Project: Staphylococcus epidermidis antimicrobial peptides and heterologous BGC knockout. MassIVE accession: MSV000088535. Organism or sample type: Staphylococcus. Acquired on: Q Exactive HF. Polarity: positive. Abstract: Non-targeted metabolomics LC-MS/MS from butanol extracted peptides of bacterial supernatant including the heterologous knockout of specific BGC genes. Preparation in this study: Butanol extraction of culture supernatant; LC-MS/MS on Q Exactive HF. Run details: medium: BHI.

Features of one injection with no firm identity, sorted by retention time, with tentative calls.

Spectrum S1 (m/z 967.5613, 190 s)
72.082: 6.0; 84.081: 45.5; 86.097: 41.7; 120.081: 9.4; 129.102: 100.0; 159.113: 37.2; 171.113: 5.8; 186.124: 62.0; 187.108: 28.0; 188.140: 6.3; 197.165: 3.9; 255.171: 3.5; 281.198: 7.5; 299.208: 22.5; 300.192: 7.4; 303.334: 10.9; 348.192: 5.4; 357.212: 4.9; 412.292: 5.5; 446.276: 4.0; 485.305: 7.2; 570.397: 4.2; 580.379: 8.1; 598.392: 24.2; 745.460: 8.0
Small ions: 171.113 C8H15N2O2+, 159.113 C7H15N2O2+, 129.102 C6H13N2O+, 120.081 C8H10N+, 86.097 C5H12N+, 84.081 C5H10N+.

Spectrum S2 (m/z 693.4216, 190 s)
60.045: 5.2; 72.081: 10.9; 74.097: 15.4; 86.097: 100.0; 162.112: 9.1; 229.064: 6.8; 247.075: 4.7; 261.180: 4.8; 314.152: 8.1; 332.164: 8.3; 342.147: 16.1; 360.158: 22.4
Small ions: 86.097 C5H12N+, 74.097 C4H12N+, 72.081 C4H10N+.

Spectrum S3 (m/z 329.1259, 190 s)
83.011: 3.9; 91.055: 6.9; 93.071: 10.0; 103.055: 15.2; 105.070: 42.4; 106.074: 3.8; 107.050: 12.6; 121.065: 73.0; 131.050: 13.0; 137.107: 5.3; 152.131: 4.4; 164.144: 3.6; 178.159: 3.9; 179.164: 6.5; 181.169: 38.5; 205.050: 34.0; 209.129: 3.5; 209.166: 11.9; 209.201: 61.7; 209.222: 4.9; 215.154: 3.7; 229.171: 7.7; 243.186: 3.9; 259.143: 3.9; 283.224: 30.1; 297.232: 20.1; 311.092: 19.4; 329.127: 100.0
Small ions: 121.065 C8H9O+, 107.050 C7H7O+, 105.070 C8H9+, 103.055 C8H7+, 93.071 C7H9+.

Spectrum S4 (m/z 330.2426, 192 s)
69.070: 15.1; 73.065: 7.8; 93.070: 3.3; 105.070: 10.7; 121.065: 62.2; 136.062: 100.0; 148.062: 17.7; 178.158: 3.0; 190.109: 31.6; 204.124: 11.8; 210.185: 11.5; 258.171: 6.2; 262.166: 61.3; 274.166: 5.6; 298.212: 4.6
Ion formula probably C21H32NO2+. Much of the strong signal is not assigned to this ion.

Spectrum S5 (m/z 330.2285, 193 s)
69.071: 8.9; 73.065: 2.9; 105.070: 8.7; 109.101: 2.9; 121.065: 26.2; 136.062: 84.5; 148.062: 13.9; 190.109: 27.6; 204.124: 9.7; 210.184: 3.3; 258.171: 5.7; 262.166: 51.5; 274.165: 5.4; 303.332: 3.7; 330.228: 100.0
Mass differences fit C5H8 to 262.166. Small ions: 148.062 C6H6N5+, 136.062 C5H6N5+, 121.065 C8H9O+, 105.070 C8H9+, 69.071 C5H9+.

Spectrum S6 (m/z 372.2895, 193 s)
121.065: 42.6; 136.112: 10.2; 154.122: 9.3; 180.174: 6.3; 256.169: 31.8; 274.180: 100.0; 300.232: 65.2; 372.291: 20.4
Ion formula probably C24H38NO2+.

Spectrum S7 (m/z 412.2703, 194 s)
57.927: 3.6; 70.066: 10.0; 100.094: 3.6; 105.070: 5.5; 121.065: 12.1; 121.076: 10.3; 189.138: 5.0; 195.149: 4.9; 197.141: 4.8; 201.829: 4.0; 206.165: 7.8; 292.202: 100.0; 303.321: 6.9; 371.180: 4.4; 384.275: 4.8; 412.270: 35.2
Small ions: 121.076 C7H9N2+, 121.065 C8H9O+, 105.070 C8H9+, 70.066 C4H8N+.

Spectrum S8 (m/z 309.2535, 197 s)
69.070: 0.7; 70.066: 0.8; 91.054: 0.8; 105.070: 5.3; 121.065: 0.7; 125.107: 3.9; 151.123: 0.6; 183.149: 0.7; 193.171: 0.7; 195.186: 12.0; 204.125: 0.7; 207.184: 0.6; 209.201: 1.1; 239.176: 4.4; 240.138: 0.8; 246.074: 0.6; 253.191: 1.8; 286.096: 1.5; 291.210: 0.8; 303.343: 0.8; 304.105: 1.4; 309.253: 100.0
Ion formula probably C18H33N2O2+.
Peaks: 69.070 C5H9+; 70.066 C4H8N+; 91.054 C7H7+; 105.070 C8H9+; 121.065 C8H9O+; 125.107 C7H13N2+; 151.123 C9H15N2+; 183.149 C10H19N2O+; 193.171 C12H21N2+; 195.186 C12H23N2+; 239.176 C13H23N2O2+ loss of C5H10; 253.191 C14H25N2O2+ loss of C4H8; 309.253 precursor

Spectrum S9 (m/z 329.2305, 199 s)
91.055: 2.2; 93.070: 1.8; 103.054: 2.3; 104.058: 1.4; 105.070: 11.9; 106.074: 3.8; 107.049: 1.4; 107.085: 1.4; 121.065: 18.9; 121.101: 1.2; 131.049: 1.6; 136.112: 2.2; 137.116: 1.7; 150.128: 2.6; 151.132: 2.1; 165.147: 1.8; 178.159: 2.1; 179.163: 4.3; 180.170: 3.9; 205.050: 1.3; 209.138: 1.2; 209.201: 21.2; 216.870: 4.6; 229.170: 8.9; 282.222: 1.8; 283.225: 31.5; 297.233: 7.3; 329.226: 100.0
Mass differences fit CH2O2 to 283.225. Small ions: 150.128 C10H16N+, 136.112 C9H14N+, 121.065 C8H9O+, 105.070 C8H9+, 103.054 C8H7+, 93.070 C7H9+, 91.055 C7H7+.

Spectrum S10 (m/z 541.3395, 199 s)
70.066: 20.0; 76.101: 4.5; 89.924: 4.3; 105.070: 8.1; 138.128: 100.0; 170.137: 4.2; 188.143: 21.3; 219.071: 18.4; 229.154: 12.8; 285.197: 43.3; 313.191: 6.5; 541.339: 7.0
Small ions: 138.128 C9H16N+, 105.070 C8H9+, 70.066 C4H8N+.

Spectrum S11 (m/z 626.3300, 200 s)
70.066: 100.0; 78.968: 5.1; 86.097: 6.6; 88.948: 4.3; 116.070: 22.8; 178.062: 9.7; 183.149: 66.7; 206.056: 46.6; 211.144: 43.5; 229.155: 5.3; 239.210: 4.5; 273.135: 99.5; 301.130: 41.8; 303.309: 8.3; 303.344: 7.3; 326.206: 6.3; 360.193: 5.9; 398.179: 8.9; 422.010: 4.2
C31H44N7O7+; most likely C31H43N7O7 as [M+H]+. No structure assigned.
Peaks: 70.066 C4H8N+; 86.097 C5H12N+; 116.070 C5H10NO2+; 178.062 C8H8N3O2+; 183.149 C10H19N2O+; 206.056 C9H8N3O3+; 211.144 C11H19N2O2+; 229.155 C11H21N2O3+; 301.130 C15H17N4O3+; 398.179 C15H24N7O6+

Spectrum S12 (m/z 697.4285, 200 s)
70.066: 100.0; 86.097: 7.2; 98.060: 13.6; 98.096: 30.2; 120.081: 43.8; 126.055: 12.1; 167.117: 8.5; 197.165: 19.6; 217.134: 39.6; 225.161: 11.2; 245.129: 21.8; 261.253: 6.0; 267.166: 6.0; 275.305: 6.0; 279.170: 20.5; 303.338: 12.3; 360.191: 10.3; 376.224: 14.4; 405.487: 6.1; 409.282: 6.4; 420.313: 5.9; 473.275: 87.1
Small ions: 126.055 C6H8NO2+, 120.081 C8H10N+, 98.096 C6H12N+, 98.060 C5H8NO+, 86.097 C5H12N+, 70.066 C4H8N+.

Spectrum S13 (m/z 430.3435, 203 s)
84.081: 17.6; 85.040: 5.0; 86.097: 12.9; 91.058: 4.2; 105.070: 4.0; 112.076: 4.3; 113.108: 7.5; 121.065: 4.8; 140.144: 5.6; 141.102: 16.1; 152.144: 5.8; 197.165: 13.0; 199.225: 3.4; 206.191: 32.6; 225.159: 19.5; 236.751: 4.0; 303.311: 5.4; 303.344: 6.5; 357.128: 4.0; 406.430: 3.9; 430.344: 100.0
Small ions: 152.144 C10H18N+, 141.102 C7H13N2O+, 140.144 C9H18N+, 121.065 C8H9O+, 113.108 C6H13N2+, 112.076 C6H10NO+, 105.070 C8H9+, 86.097 C5H12N+, 85.040 C3H5N2O+, 84.081 C5H10N+.

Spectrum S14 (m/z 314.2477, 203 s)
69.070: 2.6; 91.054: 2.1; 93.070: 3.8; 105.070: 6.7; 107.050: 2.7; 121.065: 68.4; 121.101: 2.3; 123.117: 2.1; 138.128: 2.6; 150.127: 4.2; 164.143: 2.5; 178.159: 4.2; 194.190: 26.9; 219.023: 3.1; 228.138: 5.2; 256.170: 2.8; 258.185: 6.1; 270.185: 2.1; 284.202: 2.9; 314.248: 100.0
C21H32NO+; most likely C21H31NO as [M+H]+. No structure assigned.
Peaks: 93.070 C7H9+; 105.070 C8H9+; 121.065 C8H9O+; 178.159 C12H20N+; 194.190 C13H24N+; 256.170 C17H22NO+ loss of C4H10; 258.185 C17H24NO+ loss of C4H8; 284.202 C19H26NO+ loss of C2H6; 314.248 precursor

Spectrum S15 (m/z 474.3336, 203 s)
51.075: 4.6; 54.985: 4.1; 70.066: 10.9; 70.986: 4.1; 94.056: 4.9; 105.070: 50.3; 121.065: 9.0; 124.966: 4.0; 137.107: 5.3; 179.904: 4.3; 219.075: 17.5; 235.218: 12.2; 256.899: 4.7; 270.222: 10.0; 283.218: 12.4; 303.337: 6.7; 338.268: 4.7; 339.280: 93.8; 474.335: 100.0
Small ions: 121.065 C8H9O+, 105.070 C8H9+.

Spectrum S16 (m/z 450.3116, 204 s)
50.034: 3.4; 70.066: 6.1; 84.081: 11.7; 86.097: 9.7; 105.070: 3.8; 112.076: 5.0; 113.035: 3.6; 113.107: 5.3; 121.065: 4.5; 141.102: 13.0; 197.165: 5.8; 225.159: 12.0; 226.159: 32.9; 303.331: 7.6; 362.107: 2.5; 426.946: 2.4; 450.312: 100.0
Small ions: 141.102 C7H13N2O+, 121.065 C8H9O+, 113.107 C6H13N2+, 113.035 C4H5N2O2+, 112.076 C6H10NO+, 105.070 C8H9+, 86.097 C5H12N+, 84.081 C5H10N+, 70.066 C4H8N+.

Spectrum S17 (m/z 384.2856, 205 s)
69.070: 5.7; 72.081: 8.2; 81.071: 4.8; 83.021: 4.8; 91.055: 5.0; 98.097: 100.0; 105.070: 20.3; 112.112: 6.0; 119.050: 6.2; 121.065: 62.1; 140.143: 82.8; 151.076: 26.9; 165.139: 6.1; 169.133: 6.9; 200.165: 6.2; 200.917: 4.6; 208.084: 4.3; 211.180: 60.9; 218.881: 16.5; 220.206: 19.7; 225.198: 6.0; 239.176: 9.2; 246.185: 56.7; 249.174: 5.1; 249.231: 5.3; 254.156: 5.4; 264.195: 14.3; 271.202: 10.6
Ion formula probably C20H38N3O4+.
Peaks: 69.070 C5H9+; 72.081 C4H10N+; 81.071 C6H9+; 91.055 C7H7+; 98.097 C6H12N+; 105.070 C8H9+; 112.112 C7H14N+; 119.050 C8H7O+; 121.065 C8H9O+; 140.143 C9H18N+; 151.076 C9H11O2+; 165.139 C10H17N2+; 169.133 C9H17N2O+; 200.165 C11H22NO2+; 211.180 C12H23N2O+; 220.206 C15H26N+; 239.176 C13H23N2O2+; 271.202 C14H27N2O3+

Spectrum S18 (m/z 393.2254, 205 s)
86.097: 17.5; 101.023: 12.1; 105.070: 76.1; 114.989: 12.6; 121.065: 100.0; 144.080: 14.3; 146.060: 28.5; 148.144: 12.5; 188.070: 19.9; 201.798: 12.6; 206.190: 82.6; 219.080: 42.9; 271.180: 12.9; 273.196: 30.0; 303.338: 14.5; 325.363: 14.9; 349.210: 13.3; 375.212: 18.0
Small ions: 146.060 C9H8NO+, 121.065 C8H9O+, 105.070 C8H9+.

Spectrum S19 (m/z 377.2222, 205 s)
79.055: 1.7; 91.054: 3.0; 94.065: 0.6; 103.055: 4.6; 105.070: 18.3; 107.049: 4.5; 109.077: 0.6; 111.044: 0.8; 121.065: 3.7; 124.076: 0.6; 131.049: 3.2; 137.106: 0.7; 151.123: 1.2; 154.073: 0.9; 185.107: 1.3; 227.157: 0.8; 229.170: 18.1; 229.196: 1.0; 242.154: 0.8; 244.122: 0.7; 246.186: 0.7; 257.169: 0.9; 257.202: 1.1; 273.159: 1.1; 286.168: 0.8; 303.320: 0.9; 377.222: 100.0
Ion formula probably C24H29N2O2+. A better scan would help confirm this.
Peaks: 79.055 C6H7+; 91.054 C7H7+; 103.055 C8H7+; 105.070 C8H9+; 107.049 C7H7O+; 111.044 C6H7O2+; 121.065 C8H9O+; 131.049 C9H7O+; 151.123 C9H15N2+; 185.107 C12H13N2+; 229.170 C15H21N2+; 229.196 C17H25+; 242.154 C16H20NO+; 257.202 C17H25N2+; 377.222 precursor
